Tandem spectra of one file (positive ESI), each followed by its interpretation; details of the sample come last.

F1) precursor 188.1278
STRONG [over 33%]: m/z 125.096 [C8H13O+ (CH5NO2 lost)]; 170.118 [C9H16NO2+ (H2O lost)]
MEDIUM [8 to 33%]: m/z 83.086 [C6H11+ (C3H7NO3 lost)]; 97.102 [C7H13+ (C2H5NO3 lost)]; 107.086 [C8H11+ (CH7NO3 lost)]; 124.112 [C8H14N+ (CH2O2 + H2O lost)]; 135.081 [C9H11O+ (2 H2O + NH3 lost)]; 142.123 [C8H16NO+ (CH2O2 lost)]; 152.107 [C9H14NO+ (2 H2O lost)]; 153.091 [C9H13O2+ (H2O + NH3 lost)]
WEAK [up to 8%]: m/z 55.055; 67.055 [C5H7+ (C4H11NO3 lost)]; 79.055 [C6H7+ (C3H11NO3 lost)]; 93.070 [C7H9+ (C2H9NO3 lost)]
ID: [M+H]+ of C9H17NO3; best candidate, uncertain: 9-amino-9-oxononanoic acid, NC(=O)CCCCCCCC(=O)O. Likely class: Fatty Acyls. Eluted at 603 s.
Ranked candidates for C9H17NO3 [M+H]+: 9-amino-9-oxononanoic acid, NC(=O)CCCCCCCC(=O)O (0.53); 8-amino-7-oxononanoic acid, CC(N)C(=O)CCCCCC(=O)O (0.07); 8-amino-2-methyl-8-oxooctanoic acid, CC(CCCCCC(N)=O)C(=O)O (0.05); none of these (0.35)

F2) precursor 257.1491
STRONG [over 33%]: m/z 98.060 [C5H8NO+ (C7H13NO3 lost)]; 126.055 [C6H8NO2+ (C6H13NO2 lost)]
MEDIUM [8 to 33%]: m/z 70.066 [C4H8N+ (C8H13NO4 lost)]; 109.065 [C7H9O+ (C5H12N2O3 lost)]; 211.144 [C11H19N2O2+ (CH2O2 lost)]
WEAK [up to 8%]: m/z 81.070 [C6H9+ (C6H12N2O4 lost)]; 93.070 [C7H9+ (C5H12N2O4 lost)]; 95.086 [C7H11+ (C5H10N2O4 lost)]; 107.086 [C8H11+ (C4H10N2O4 lost)]; 149.096 [C10H13O+ (C2H8N2O3 lost)]; 211.076; 238.144; 239.036; 239.148
ID: C12H21N2O4+; most likely C12H20N2O4 as [M+H]+. No structure assigned. Eluted at 609 s.
Ranked candidates for C12H20N2O4 [M+H]+: CCC(C)C(NC(=O)CN1CCCC1=O)C(=O)O (0.16); CCC(C)C(NC(=O)C1CCCN1C=O)C(=O)O (in silico) (0.12); none of these (0.72)

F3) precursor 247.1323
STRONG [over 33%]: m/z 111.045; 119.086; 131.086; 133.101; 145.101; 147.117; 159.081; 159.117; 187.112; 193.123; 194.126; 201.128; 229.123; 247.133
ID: Precursor loses H2O to 229.123, CH2O2 to 201.128, C2H4O2 to 187.112. Small ions: 159.117 C12H15+, 147.117 C11H15+, 145.101 C11H13+, 133.101 C10H13+, 131.086 C10H11+, 119.086 C9H11+, 111.045 C6H7O2+. No confident formula. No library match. Eluted at 610 s.

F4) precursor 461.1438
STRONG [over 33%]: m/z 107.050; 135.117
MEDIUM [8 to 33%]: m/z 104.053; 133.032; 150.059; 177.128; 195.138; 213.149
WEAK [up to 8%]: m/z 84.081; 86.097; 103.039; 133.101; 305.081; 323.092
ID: Small ions: 135.117 C10H15+, 133.101 C10H13+, 107.050 C7H7O+, 84.081 C5H10N+. No confident formula. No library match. Eluted at 606 s.

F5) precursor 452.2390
STRONG [over 33%]: m/z 146.081 [C6H12NO3+]
MEDIUM [8 to 33%]: m/z 70.066 [C4H8N+]; 86.097 [C5H12N+]; 100.076 [C5H10NO+]; 110.072 [C5H8N3+]; 156.077 [C6H10N3O2+]; 259.166 [C12H23N2O4+ (C10H11NO3 lost)]
WEAK [up to 8%]: m/z 116.071 [C5H10NO2+]; 120.081; 156.066; 173.093; 213.124; 213.160 [C11H21N2O2+]; 241.155 [C12H21N2O3+]
ID: C22H34N3O7+; most likely C22H33N3O7 as [M+H]+. No structure assigned. Eluted at 614 s.

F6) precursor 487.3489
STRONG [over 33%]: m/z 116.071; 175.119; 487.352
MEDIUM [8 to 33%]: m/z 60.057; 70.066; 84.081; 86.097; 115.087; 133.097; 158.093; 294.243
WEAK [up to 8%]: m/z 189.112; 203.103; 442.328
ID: Precursor loses CH3NO to 442.328. Small ions: 158.093 C6H12N3O2+, 133.097 C5H13N2O2+, 116.071 C5H10NO2+, 115.087 C5H11N2O+, 86.097 C5H12N+, 84.081 C5H10N+, 70.066 C4H8N+. Tentative formulas, best first: C24H47N4O6+, score 0.43. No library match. Eluted at 605 s.

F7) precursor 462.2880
STRONG [over 33%]: m/z 104.053 [C4H10NS+]; 133.032 [C5H9O2S+]; 150.059 [C5H12NO2S+]
MEDIUM [8 to 33%]: m/z 56.050 [C3H6N+]; 125.096 [C8H13O+]
WEAK [up to 8%]: m/z 61.011; 71.086; 81.071; 84.081; 97.102 [C7H13+]; 99.081; 102.055 [C4H8NO2+]; 114.067; 189.113
ID: Tentative composition C23H44NO6S+. Eluted at 614 s.

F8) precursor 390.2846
STRONG [over 33%]: m/z 104.071 [C4H10NO2+]
MEDIUM [8 to 33%]: m/z 86.061 [C4H8NO+]; 174.149 [C9H20NO2+]
WEAK [up to 8%]: m/z 86.097 [C5H12N+]; 156.139 [C9H18NO+]; 204.160 [C10H22NO3+ (C10H18O3 lost)]; 211.133; 246.170; 293.212; 372.275; 390.284 [precursor]
ID: Tentative composition C20H40NO6+. A better scan would help confirm this. Eluted at 613 s.

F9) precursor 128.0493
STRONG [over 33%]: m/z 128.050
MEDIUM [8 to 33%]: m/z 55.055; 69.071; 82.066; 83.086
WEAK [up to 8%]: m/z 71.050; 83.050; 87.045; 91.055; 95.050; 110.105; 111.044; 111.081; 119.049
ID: Tentative composition C9H6N+. The call may need more than this one scan. Eluted at 607 s.

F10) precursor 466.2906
STRONG [over 33%]: m/z 156.077 [C6H10N3O2+]; 466.292 [precursor]
MEDIUM [8 to 33%]: m/z 110.072 [C5H8N3+]; 420.287 [C23H38N3O4+ (CH2O2 lost)]; 448.282 [C24H38N3O5+ (H2O lost)]
WEAK [up to 8%]: m/z 86.097 [C5H12N+]; 116.071 [C5H10NO2+]; 146.060 [C9H8NO+]; 184.074; 192.066 [C10H10NO3+]; 275.139 [C15H19N2O3+ (C9H21NO3 lost)]; 344.173; 402.276 [C23H36N3O3+ (CH2O2 + H2O lost)]; 422.301 [C23H40N3O4+ (CO2 lost)]
ID: C24H40N3O6+; most likely C24H39N3O6 as [M+H]+. No structure assigned. A better scan would help confirm this. Eluted at 609 s.

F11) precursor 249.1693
STRONG [over 33%]: m/z 81.071 [C6H9+ (C6H16O5 lost)]; 93.070 [C7H9+ (C5H16O5 lost)]; 95.086 [C7H11+ (C5H14O5 lost)]; 97.065 [C6H9O+ (C6H16O4 lost)]; 133.101 [C10H13+ (C2H12O5 lost)]; 135.117 [C10H15+ (C2H10O5 lost)]; 136.120; 149.133 [C11H17+ (CH8O5 lost)]; 167.143 [C11H19O+ (CH6O4 lost)]; 177.128 [C12H17O+ (H8O4 lost)]; 195.138 [C12H19O2+ (3 H2O lost)]; 213.149 [C12H21O3+ (2 H2O lost)]
MEDIUM [8 to 33%]: m/z 67.055 [C5H7+ (C7H18O5 lost)]; 121.102 [C9H13+ (C3H12O5 lost)]
ID: C12H25O5+; most likely C12H24O5 as [M+H]+. No structure assigned. Eluted at 605 s.

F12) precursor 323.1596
STRONG [over 33%]: m/z 164.071 [C9H10NO2+ (C7H13NO3 lost)]; 182.081 [C9H12NO3+ (C7H11NO2 lost)]
MEDIUM [8 to 33%]: m/z 124.076 [C7H10NO+ (C9H13NO4 lost)]
WEAK [up to 8%]: m/z 136.076 [C8H10NO+ (C8H13NO4 lost)]
ID: Tentative composition C16H23N2O5+. Eluted at 608 s.

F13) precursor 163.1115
STRONG [over 33%]: m/z 89.060; 135.117 [C10H15+ (CO lost)]; 163.112 [precursor]
MEDIUM [8 to 33%]: m/z 55.055 [C4H7+ (C7H8O lost)]; 57.071 [C4H9+ (C7H6O lost)]; 79.055 [C6H7+ (C5H8O lost)]; 93.071 [C7H9+ (C4H6O lost)]; 107.071; 107.086 [C8H11+ (C3H4O lost)]; 117.070 [C9H9+ (C2H6O lost)]; 119.086 [C9H11+ (C2H4O lost)]; 121.065 [C8H9O+ (C3H6 lost)]; 121.102 [C9H13+ (C2H2O lost)]; 145.101 [C11H13+ (H2O lost)]
ID: Ion formula C11H15O+; adduct and structure open. A better scan would help confirm this. Eluted at 605 s.

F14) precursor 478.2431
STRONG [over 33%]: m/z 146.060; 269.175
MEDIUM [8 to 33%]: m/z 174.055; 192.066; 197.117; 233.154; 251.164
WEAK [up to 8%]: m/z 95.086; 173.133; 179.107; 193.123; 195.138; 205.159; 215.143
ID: Tentative formulas, best first: C25H36NO8+, score 0.75. Under C25H36NO8+: main product ions: 269.175 C15H25O4+, 251.164 C15H23O3+, 233.154 C15H21O2+, 205.159 C14H21O+, 197.117 C11H17O3+, 195.138 C12H19O2+, 193.123 C12H17O2+, 192.066 C10H10NO3+, 179.107 C11H15O2+, 174.055 C10H8NO2+. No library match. Eluted at 607 s.

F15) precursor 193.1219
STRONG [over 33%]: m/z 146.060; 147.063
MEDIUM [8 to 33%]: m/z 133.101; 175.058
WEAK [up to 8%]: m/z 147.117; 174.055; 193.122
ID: Tentative composition C12H17O2+. Much of the strong signal is not assigned to this ion. Eluted at 607 s.

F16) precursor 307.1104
STRONG [over 33%]: m/z 88.040 [C3H6NO2+]; 156.081 [C11H10N+ (C4H9NO3S lost)]; 213.102 [C13H13N2O+ (C2H6O2S lost)]
MEDIUM [8 to 33%]: m/z 130.065 [C9H8N+ (C6H11NO3S lost)]; 133.032 [C5H9O2S+ (C10H10N2O lost)]; 162.058 [C6H12NO2S+ (C9H7NO lost)]; 204.084 [C12H14NS+ (C3H5NO3 lost)]; 243.095 [C14H15N2S+ (CH2O2 + H2O lost)]; 289.101 [C15H17N2O2S+ (H2O lost)]
WEAK [up to 8%]: m/z 174.079; 195.092; 253.196; 261.106 [C14H17N2OS+ (CH2O2 lost)]; 307.111 [precursor]
ID: Tentative composition C15H19N2O3S+. Eluted at 609 s.

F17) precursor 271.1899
STRONG [over 33%]: m/z 81.071 [C6H9+ (C9H18O4 lost)]; 95.086 [C7H11+ (C8H16O4 lost)]; 107.086 [C8H11+ (C7H16O4 lost)]; 119.086 [C9H11+ (C6H16O4 lost)]; 148.022; 150.018; 223.170 [C14H23O2+ (CH4O2 lost)]; 235.169
MEDIUM [8 to 33%]: m/z 109.102 [C8H13+ (C7H14O4 lost)]; 133.101 [C10H13+ (C5H14O4 lost)]; 173.133 [C13H17+ (C2H10O4 lost)]; 189.128 [C13H17O+ (C2H10O3 lost)]; 217.123; 217.159 [C15H21O+ (3 H2O lost)]
ID: C15H27O4+; most likely C15H26O4 as [M+H]+. No structure assigned. Eluted at 613 s.

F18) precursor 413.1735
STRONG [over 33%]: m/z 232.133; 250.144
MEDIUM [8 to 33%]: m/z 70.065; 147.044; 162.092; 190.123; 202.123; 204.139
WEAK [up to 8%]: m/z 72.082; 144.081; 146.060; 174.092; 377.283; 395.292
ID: Small ions: 144.081 C10H10N+, 72.082 C4H10N+, 70.065 C4H8N+. Tentative formulas, best first: C19H29N2O6S+, score 0.08. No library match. Eluted at 609 s.

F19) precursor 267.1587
STRONG [over 33%]: m/z 151.039 [C8H7O3+ (C7H16O lost)]; 193.050
MEDIUM [8 to 33%]: m/z 95.050 [C6H7O+ (C9H16O3 lost)]; 107.050 [C7H7O+ (C8H16O3 lost)]; 107.086 [C8H11+ (C7H12O4 lost)]; 119.086 [C9H11+ (C6H12O4 lost)]; 135.081 [C9H11O+ (C6H12O3 lost)]; 147.117 [C11H15+ (C4H8O4 lost)]; 189.128 [C13H17O+ (C2H6O3 lost)]; 195.102 [C11H15O3+ (C4H8O lost)]; 203.143; 231.138 [C15H19O2+ (2 H2O lost)]; 249.149 [C15H21O3+ (H2O lost)]; 267.160 [precursor]
ID: Ion formula C15H23O4+; adduct and structure open. Eluted at 612 s.

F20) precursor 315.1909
STRONG [over 33%]: m/z 84.081 [C5H10N+]; 110.097 [C7H12N+]; 112.113 [C7H14N+]
MEDIUM [8 to 33%]: m/z 58.066 [C3H8N+]; 70.066 [C4H8N+]; 86.097 [C5H12N+]; 127.123 [C7H15N2+ (C8H12O5 lost)]; 130.087 [C6H12NO2+ (C9H15NO3 lost)]; 136.076 [C8H10NO+ (C7H17NO4 lost)]; 154.086 [C8H12NO2+ (C7H15NO3 lost)]; 156.102 [C8H14NO2+ (C7H13NO3 lost)]; 173.129 [C8H17N2O2+ (C7H10O3 lost)]; 199.108 [C9H15N2O3+ (C6H12O2 lost)]; 270.207
ID: Tentative composition C15H27N2O5+. The call may need more than this one scan. Eluted at 609 s.

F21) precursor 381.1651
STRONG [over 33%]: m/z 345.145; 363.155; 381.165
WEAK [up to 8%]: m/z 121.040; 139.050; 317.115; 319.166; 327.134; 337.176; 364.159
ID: Precursor loses H2O to 363.155, 2 H2O to 345.145. Tentative formulas, best first: C18H25N2O7+, score 0.73. The first would be C18H24N2O7 as [M+H]+. Under C18H25N2O7+: main product ions: 363.155 C18H23N2O6+, 345.145 C18H21N2O5+, 327.134 C18H19N2O4+, 317.115 C16H17N2O5+. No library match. Eluted at 611 s.

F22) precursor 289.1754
STRONG [over 33%]: m/z 72.082 [C4H10N+]; 74.061 [C3H8NO+]; 144.102 [C7H14NO2+ (C6H11NO3 lost)]
MEDIUM [8 to 33%]: m/z 118.087 [C5H12NO2+ (C8H13NO3 lost)]; 172.097 [C8H14NO3+ (C5H11NO2 lost)]; 193.123 [C12H17O2+ (CH8N2O3 lost)]; 211.133 [C12H19O3+ (CH6N2O2 lost)]; 243.065; 243.150
WEAK [up to 8%]: m/z 71.050 [C4H7O+]; 81.071 [C6H9+]; 95.086 [C7H11+ (C6H14N2O5 lost)]; 133.101 [C10H13+ (C3H12N2O5 lost)]; 158.060 [C10H8NO+ (C3H17NO4 lost)]
ID: Tentative composition C13H25N2O5+. Eluted at 612 s.

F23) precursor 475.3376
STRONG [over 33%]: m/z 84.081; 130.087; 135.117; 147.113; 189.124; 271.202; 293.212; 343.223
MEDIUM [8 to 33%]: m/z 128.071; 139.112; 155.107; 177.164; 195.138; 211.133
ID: Tentative formulas, best first: C24H47N2O7+, score 0.62. The first would be C24H46N2O7 as [M+H]+. Under C24H47N2O7+: fragment formulas: 343.223 C17H31N2O5+, 271.202 C14H27N2O3+, 211.133 C12H19O3+, 195.138 C12H19O2+, 189.124 C8H17N2O3+, 177.164 C13H21+, 155.107 C9H15O2+, 147.113 C6H15N2O2+, 139.112 C9H15O+, 135.117 C10H15+, 130.087 C6H12NO2+, 128.071 C6H10NO2+, 84.081 C5H10N+. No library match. Eluted at 611 s.

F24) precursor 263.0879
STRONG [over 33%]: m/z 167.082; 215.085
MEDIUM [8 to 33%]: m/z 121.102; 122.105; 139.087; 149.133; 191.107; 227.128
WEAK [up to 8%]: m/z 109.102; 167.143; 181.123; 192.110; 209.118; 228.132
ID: Tentative composition C12H16NaO5+. This ion alone may not settle the call. Much of the strong signal is not assigned to this ion. Eluted at 610 s.

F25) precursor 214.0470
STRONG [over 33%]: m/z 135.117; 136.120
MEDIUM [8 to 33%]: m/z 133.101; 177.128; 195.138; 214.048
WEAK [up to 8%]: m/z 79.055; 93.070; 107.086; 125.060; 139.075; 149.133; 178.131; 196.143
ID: Tentative composition C10H9NNaO3+. This ion alone may not settle the call. Much of the strong signal is not assigned to this ion. Eluted at 607 s.

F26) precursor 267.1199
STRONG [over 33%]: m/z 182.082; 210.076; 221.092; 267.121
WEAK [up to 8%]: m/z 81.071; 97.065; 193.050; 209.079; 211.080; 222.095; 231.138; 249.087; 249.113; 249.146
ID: Tentative composition C12H20NaO5+. A better scan would help confirm this. Much of the strong signal is not assigned to this ion. Eluted at 604 s.

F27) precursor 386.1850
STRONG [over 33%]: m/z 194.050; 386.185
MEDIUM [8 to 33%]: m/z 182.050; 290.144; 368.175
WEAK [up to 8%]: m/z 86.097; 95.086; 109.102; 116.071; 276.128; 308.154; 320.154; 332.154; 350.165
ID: Precursor loses H2O to 368.175, 2 H2O to 350.165, 3 H2O to 332.154. Tentative formulas, best first: C15H32NO8S+, score 0.20; C15H34NO6P2+, score 0.11. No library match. Eluted at 608 s.

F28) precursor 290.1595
STRONG [over 33%]: m/z 169.086 [C9H13O3+ (C4H11NO3 lost)]
MEDIUM [8 to 33%]: m/z 81.071 [C6H9+]; 95.086 [C7H11+ (C6H13NO6 lost)]; 101.060 [C5H9O2+ (C8H15NO4 lost)]; 109.065 [C7H9O+ (C6H15NO5 lost)]; 111.045 [C6H7O2+ (C7H17NO4 lost)]; 121.102 [C9H13+ (C4H11NO6 lost)]; 127.076 [C7H11O2+ (C6H13NO4 lost)]; 139.112 [C9H15O+ (C4H9NO5 lost)]; 167.107 [C10H15O2+ (C3H9NO4 lost)]; 185.117 [C10H17O3+ (C3H7NO3 lost)]; 227.128 [C12H19O4+ (CH5NO2 lost)]
WEAK [up to 8%]: m/z 123.081 [C8H11O+ (C5H13NO5 lost)]; 123.117 [C9H15+ (C4H9NO6 lost)]
ID: C13H24NO6+; most likely C13H20O6 as [M+NH4]+. No structure assigned. Eluted at 606 s.

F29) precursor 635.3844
STRONG [over 33%]: m/z 89.060 [C4H9O2+ (*CCOCCO)]; 133.086 [C6H13O3+ (*CCOCCOCCO)]
MEDIUM [8 to 33%]: m/z 87.045 [C4H7O2+]
WEAK [up to 8%]: m/z 70.066; 86.097; 131.070; 146.060; 177.113
ID: [M+H]+ of C28H58O15, probably HO-PEG14-OH, OCCOCCOCCOCCOCCOCCOCCOCCOCCOCCOCCOCCOCCOCCO. Eluted at 608 s.
Ranked candidates for C28H58O15 [M+H]+: HO-PEG14-OH, OCCOCCOCCOCCOCCOCCOCCOCCOCCOCCOCCOCCOCCOCCO (0.82); none of these (0.18)

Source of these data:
Sample origin: Mus musculus
Mass spectrometer: Q-Exactive
Study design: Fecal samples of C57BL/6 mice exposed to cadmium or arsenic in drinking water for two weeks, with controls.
This injection: time: 2 weeks exposure; method: nanoLC Q-Exactive positive DDA; strain: C57BL/6; medium: drinking water; material: feces
Dataset: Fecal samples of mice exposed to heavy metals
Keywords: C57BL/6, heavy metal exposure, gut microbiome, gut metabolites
